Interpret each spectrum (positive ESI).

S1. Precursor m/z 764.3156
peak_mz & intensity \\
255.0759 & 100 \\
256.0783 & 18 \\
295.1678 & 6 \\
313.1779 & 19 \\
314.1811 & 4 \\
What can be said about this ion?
Tentative composition C43H46N3O10+. Eluted at 6.6 min.
Peak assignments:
255.0759 = C14H11N2O3+

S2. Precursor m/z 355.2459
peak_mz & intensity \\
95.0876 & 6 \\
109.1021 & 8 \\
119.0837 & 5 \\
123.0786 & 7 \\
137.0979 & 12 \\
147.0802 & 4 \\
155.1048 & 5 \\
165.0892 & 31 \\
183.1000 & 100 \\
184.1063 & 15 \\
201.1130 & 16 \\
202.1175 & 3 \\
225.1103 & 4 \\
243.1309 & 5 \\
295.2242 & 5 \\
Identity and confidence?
Small ions: 109.1021 C8H13+. Tentative formulas, best first: C20H35O5+, score 0.38. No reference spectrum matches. Eluted at 6.3 min.

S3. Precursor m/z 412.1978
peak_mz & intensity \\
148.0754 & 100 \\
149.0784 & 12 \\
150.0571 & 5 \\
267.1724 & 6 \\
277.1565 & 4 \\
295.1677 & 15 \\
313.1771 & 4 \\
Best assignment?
No formula scored well. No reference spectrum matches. Eluted at 6.0 min.

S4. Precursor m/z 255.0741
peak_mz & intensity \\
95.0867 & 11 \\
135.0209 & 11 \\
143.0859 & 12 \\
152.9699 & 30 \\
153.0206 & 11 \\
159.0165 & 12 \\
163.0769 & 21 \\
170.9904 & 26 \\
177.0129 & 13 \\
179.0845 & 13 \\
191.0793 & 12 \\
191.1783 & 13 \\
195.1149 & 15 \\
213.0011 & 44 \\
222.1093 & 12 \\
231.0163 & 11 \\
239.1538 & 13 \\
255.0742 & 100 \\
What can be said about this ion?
No formula scored well. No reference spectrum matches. Eluted at 6.7 min.

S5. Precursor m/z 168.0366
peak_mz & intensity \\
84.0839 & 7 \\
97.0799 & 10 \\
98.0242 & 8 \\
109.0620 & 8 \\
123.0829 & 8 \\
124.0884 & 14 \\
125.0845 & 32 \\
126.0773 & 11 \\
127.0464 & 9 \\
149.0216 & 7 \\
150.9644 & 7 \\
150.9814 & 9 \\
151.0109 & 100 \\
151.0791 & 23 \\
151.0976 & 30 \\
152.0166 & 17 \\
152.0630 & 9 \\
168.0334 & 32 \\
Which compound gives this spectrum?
Mass differences fit NH3 to 151.0109. Small ions: 98.0242 C4H4NO2+. No formula scored well. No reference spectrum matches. Eluted at 6.6 min.

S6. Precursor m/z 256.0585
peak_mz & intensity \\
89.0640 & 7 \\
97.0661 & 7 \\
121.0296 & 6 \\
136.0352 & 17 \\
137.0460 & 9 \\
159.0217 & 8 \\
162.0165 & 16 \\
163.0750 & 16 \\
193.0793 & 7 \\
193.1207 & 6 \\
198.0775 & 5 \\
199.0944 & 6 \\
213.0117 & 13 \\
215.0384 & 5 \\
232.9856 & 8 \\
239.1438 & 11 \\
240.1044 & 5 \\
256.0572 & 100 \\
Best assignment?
Tentative formulas, best first: C7H15NO7P+, score 0.09. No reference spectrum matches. Eluted at 6.1 min.

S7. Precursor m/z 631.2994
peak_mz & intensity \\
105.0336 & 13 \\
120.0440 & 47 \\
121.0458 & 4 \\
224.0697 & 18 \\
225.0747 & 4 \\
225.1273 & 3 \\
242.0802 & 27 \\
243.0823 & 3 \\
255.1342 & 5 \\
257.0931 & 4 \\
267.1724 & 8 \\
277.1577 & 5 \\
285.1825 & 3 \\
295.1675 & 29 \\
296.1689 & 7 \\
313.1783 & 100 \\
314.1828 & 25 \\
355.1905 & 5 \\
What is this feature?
Ion C36H43N2O8+, likely [M+NH4]+ of C36H39NO8; structure open. Class: Prenol lipids. Eluted at 6.3 min.
Peak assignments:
355.1905 = C22H27O4+
277.1577 = C20H21O+
255.1342 = C12H19N2O4+
242.0802 = C14H12NO3+
224.0697 = C14H10NO2+
120.0440 = C7H6NO+
105.0336 = C7H5O+

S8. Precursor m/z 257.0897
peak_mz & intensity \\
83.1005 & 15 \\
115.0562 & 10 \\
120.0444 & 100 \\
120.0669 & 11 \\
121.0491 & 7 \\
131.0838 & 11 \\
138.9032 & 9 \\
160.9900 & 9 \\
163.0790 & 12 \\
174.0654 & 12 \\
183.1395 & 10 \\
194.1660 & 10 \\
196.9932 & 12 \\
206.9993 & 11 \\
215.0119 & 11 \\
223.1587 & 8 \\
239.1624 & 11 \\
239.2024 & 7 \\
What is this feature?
Tentative formulas, best first: C12H12F3N2O+, score 0.14. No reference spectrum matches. Eluted at 6.4 min.

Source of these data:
Sample origin: Euphorbia milii
Acquired on: Maxis II q-TOF
Preparation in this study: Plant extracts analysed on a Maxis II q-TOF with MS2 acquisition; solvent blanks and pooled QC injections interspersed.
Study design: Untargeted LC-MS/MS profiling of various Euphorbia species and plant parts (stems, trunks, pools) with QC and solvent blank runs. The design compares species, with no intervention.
This injection: material: stem
Data set: Various plant parts
Keywords: Euphorbia, LC-MS
